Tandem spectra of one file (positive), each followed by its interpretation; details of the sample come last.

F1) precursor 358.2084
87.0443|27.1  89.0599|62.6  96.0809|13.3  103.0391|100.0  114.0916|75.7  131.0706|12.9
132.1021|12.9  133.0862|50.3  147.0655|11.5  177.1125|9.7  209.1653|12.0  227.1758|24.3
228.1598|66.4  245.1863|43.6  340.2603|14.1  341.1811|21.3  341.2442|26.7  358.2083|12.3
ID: Probably not a sample metabolite as such: magnesium adduct ion, MgC16H33N3O2Cl+. Estimated probability 0.51. Retention time: 3.3 min.

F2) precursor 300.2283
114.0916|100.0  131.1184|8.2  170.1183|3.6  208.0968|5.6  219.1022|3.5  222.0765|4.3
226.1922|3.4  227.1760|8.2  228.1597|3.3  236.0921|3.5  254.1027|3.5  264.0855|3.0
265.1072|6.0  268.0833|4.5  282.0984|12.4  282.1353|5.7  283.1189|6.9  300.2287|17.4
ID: Small ions: 131.1184 C6H15N2O+, 114.0916 C6H12NO+. Retention time: 3.5 min.

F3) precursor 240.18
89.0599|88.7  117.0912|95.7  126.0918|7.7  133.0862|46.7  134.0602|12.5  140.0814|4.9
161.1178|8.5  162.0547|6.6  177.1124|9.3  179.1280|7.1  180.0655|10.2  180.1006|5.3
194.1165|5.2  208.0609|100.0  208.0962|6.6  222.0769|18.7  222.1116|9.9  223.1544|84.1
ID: Not annotated. Retention time: 3.5 min.

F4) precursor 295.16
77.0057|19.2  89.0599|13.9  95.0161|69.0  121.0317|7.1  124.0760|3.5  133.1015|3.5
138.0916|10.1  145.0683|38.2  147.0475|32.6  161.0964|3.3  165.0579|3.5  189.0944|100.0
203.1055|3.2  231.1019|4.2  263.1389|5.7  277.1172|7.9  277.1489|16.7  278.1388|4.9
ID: Small ions: 138.0916 C8H12NO+, 89.0599 C4H9O2+. Retention time: 3.6 min.

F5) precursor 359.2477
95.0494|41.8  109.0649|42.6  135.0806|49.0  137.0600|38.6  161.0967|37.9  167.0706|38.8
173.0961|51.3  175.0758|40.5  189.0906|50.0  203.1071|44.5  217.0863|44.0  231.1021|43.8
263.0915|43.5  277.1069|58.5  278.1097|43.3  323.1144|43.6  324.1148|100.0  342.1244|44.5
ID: Ion C15H36NO8+, likely [M+NH4]+ of C15H32O8; structure open. The selected precursor is its M+1 isotope peak. Estimated probability 0.76. Retention time: 4.0 min.

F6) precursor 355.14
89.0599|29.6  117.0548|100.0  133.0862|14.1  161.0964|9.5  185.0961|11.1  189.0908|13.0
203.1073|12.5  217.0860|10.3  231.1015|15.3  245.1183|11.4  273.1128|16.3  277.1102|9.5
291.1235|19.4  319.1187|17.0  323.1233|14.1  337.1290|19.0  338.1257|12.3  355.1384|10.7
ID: Small ions: 133.0862 C6H13O3+, 117.0548 C5H9O3+, 89.0599 C4H9O2+. Possible markers: 89.0599 (polyethylene glycol unit). Retention time: 4.1 min.

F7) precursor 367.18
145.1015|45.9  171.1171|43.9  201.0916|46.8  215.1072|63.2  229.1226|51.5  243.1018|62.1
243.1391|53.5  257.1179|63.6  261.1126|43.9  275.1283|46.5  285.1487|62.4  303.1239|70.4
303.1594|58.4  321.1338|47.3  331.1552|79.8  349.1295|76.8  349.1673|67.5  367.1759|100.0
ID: Probably not a sample metabolite as such: calcium adduct ion, CaC18H31O5+. Estimated probability 0.52. Retention time: 5.2 min.

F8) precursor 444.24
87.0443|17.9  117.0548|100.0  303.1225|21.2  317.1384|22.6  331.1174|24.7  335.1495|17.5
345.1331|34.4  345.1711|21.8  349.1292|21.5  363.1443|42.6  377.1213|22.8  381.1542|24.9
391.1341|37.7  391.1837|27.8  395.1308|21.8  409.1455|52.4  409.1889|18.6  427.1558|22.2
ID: Small ions: 117.0548 C5H9O3+, 87.0443 C4H7O2+. Retention time: 5.3 min.

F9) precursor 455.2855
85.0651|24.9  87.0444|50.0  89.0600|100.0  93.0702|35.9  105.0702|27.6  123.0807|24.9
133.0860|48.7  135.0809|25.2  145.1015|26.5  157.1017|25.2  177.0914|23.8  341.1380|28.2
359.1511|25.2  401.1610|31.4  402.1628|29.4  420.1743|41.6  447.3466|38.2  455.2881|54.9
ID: Small ions: 157.1017 C12H13+, 145.1015 C11H13+, 135.0809 C9H11O+, 133.0860 C6H13O3+, 123.0807 C8H11O+, 105.0702 C8H9+, 93.0702 C7H9+, 89.0600 C4H9O2+, 87.0444 C4H7O2+, 85.0651 C5H9O+. Possible markers: 133.0860 (polyethylene glycol unit), 89.0600 (polyethylene glycol unit). Retention time: 5.4 min.

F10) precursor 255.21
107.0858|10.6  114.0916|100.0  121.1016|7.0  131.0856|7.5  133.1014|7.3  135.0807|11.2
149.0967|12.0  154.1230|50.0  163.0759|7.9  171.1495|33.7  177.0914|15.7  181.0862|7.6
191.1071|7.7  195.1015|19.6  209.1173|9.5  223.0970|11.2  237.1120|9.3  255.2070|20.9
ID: Small ions: 133.1014 C10H13+, 131.0856 C10H11+, 121.1016 C9H13+, 107.0858 C8H11+. Retention time: 5.6 min.

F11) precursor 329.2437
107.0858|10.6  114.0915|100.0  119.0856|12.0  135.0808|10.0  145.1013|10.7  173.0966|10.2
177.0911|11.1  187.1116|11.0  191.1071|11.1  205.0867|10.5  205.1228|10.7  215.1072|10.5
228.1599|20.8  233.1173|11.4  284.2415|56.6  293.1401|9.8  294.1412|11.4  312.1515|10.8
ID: Small ions: 135.0808 C9H11O+, 119.0856 C9H11+, 114.0915 C6H12NO+, 107.0858 C8H11+. Retention time: 5.6 min.

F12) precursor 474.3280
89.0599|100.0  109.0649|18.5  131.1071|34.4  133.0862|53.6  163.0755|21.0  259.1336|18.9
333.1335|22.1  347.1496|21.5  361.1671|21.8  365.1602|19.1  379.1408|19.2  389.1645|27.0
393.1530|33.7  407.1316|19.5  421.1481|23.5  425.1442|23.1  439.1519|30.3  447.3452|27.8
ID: Small ions: 133.0862 C6H13O3+, 131.1071 C7H15O2+, 109.0649 C7H9O+, 89.0599 C4H9O2+. Possible markers: 133.0862 (polyethylene glycol unit), 89.0599 (polyethylene glycol unit). Retention time: 5.7 min.

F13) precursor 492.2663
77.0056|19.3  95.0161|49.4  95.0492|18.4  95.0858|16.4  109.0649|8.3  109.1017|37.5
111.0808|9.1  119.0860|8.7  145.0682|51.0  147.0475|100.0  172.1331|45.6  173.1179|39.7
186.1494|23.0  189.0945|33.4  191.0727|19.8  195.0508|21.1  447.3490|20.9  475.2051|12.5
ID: Small ions: 173.1179 C9H17O3+, 119.0860 C9H11+, 111.0808 C7H11O+, 109.1017 C8H13+, 109.0649 C7H9O+, 95.0858 C7H11+, 95.0492 C6H7O+. Retention time: 5.8 min.

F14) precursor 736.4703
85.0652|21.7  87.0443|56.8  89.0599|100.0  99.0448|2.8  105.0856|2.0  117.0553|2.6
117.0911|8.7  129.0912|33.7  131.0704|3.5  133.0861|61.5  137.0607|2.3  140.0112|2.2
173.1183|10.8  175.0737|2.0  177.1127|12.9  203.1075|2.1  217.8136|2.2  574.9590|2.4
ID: Small ions: 133.0861 C6H13O3+, 129.0912 C7H13O2+, 117.0911 C6H13O2+, 89.0599 C4H9O2+, 87.0443 C4H7O2+, 85.0652 C5H9O+. Possible markers: 133.0861 (polyethylene glycol unit), 89.0599 (polyethylene glycol unit). Retention time: 6.2 min.

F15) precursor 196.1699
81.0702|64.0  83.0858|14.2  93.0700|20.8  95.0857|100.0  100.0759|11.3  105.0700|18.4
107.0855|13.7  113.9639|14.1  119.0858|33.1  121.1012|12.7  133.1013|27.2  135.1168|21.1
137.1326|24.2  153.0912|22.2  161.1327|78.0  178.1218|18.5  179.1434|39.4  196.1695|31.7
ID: Small ions: 137.1326 C10H17+, 135.1168 C10H15+, 121.1012 C9H13+, 107.0855 C8H11+, 100.0759 C5H10NO+, 95.0857 C7H11+, 93.0700 C7H9+, 83.0858 C6H11+, 81.0702 C6H9+. Retention time: 6.3 min.

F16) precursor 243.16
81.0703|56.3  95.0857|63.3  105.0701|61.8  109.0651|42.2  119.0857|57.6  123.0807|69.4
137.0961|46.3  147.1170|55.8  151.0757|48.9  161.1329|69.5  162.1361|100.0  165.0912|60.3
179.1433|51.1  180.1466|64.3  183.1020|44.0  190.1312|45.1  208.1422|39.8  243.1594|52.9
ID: Small ions: 137.0961 C9H13O+, 123.0807 C8H11O+, 109.0651 C7H9O+, 95.0857 C7H11+, 81.0703 C6H9+. Retention time: 6.4 min.

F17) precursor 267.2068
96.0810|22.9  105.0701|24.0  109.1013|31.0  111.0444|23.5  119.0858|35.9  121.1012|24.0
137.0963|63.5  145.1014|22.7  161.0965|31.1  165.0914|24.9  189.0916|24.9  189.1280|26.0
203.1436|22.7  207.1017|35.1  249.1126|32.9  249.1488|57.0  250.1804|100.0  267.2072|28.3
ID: Small ions: 145.1014 C11H13+, 137.0963 C9H13O+, 121.1012 C9H13+, 119.0858 C9H11+, 111.0444 C6H7O2+, 109.1013 C8H13+, 105.0701 C8H9+, 96.0810 C6H10N+. Retention time: 6.6 min.

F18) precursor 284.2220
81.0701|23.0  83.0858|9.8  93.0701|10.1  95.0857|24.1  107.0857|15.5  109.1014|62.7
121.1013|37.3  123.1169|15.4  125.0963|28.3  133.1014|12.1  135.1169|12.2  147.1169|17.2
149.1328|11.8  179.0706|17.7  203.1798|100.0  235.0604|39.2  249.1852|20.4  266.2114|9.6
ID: Small ions: 149.1328 C11H17+, 135.1169 C10H15+, 125.0963 C8H13O+, 123.1169 C9H15+, 121.1013 C9H13+, 109.1014 C8H13+, 107.0857 C8H11+, 95.0857 C7H11+, 93.0701 C7H9+, 83.0858 C6H11+, 81.0701 C6H9+. Retention time: 7.2 min.

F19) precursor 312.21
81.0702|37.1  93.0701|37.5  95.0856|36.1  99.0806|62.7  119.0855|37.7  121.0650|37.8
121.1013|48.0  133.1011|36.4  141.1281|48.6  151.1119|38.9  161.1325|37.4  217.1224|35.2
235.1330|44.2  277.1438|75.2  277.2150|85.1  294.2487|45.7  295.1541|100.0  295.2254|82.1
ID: Small ions: 161.1325 C12H17+, 151.1119 C10H15O+, 141.1281 C9H17O+, 133.1011 C10H13+, 121.1013 C9H13+, 121.0650 C8H9O+, 119.0855 C9H11+, 99.0806 C6H11O+, 95.0856 C7H11+, 93.0701 C7H9+, 81.0702 C6H9+. Retention time: 7.4 min.

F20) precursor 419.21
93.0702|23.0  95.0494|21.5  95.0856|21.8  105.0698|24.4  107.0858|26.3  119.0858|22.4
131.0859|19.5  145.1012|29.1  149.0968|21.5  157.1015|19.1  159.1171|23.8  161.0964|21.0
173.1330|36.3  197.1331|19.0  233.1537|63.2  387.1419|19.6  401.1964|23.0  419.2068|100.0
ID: Small ions: 173.1330 C13H17+, 159.1171 C12H15+, 157.1015 C12H13+, 149.0968 C10H13O+, 145.1012 C11H13+, 131.0859 C10H11+, 119.0858 C9H11+, 107.0858 C8H11+, 105.0698 C8H9+, 95.0856 C7H11+, 95.0494 C6H7O+, 93.0702 C7H9+. Retention time: 7.5 min.

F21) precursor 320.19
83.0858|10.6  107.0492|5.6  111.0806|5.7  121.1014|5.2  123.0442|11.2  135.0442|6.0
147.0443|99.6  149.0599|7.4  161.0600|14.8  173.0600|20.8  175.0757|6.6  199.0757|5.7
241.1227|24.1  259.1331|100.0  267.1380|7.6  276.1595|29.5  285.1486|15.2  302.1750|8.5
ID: Small ions: 121.1014 C9H13+, 111.0806 C7H11O+, 107.0492 C7H7O+, 83.0858 C6H11+. Retention time: 7.5 min.

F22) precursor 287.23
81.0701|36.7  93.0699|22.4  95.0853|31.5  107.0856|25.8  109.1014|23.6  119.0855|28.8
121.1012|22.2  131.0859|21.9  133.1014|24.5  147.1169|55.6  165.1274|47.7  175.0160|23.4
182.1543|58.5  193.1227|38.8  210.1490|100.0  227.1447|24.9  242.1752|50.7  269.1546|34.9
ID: Small ions: 81.0701 C6H9+. Retention time: 7.7 min.

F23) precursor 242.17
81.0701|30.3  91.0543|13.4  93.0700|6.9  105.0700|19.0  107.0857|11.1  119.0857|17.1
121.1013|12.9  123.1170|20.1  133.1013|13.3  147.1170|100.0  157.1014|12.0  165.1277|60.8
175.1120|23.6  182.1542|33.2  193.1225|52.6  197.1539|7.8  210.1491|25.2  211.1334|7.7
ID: Small ions: 123.1170 C9H15+, 121.1013 C9H13+, 107.0857 C8H11+, 93.0700 C7H9+, 81.0701 C6H9+. Retention time: 7.8 min.

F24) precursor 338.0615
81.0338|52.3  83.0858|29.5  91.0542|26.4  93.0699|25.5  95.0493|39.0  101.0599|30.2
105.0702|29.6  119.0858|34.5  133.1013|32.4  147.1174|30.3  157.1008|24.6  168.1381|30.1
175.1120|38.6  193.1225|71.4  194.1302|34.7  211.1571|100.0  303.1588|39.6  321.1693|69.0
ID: Small ions: 133.1013 C10H13+, 119.0858 C9H11+, 105.0702 C8H9+, 101.0599 C5H9O2+, 95.0493 C6H7O+, 93.0699 C7H9+, 91.0542 C7H7+, 83.0858 C6H11+, 81.0338 C5H5O+. Possible markers: 91.0542 (benzyl or tropylium). Retention time: 8.0 min.

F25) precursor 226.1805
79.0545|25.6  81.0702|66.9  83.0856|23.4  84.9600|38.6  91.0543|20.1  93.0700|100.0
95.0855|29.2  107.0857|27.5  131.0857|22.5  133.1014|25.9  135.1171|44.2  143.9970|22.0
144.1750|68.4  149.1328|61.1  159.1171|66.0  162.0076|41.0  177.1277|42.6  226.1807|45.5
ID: Small ions: 149.1328 C11H17+, 144.1750 C9H22N+, 135.1171 C10H15+, 107.0857 C8H11+, 95.0855 C7H11+, 93.0700 C7H9+, 83.0856 C6H11+, 81.0702 C6H9+, 79.0545 C6H7+. Retention time: 8.0 min.

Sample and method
Source given for the study: environmental samples
Acquired on: Q Exactive
Preparation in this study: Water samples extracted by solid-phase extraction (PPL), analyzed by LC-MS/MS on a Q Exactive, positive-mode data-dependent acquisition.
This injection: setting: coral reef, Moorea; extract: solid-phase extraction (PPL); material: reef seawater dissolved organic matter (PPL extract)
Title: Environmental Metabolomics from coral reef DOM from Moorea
